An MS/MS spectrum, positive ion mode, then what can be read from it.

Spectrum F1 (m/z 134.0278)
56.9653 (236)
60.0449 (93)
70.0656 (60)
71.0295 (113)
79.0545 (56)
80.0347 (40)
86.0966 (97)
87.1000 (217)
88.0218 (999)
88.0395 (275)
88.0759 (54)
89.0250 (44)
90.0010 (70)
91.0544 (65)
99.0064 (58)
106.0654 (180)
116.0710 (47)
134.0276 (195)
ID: Tentatively Thiazolidine-4-carboxylic acid, O=C(O)C1CSCN1 (C4H7NO2S, [M+H]+). Likely class: Carboxylic acids and derivatives. Confidence 0.58. It comes off at 84 s.
Assigned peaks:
60.0449 C2H6NO+ loss of C2H2OS
70.0656 C4H8N+ loss of O2S
88.0218 C3H6NS+ loss of CH2O2
88.0395 C3H6NO2+ loss of CH2S
90.0010 C2H4NOS+ loss of C2H4O
134.0276 precursor
Possible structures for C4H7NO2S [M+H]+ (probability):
Thiazolidine-4-carboxylic acid, O=C(O)C1CSCN1 (58%)
other (42%)

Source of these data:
Sample origin: Mus musculus
Mass spectrometer: Q Exactive
Study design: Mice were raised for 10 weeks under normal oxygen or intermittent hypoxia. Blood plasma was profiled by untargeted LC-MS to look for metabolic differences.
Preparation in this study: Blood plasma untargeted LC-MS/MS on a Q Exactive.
Material: blood plasma
Time: 10 weeks
Study: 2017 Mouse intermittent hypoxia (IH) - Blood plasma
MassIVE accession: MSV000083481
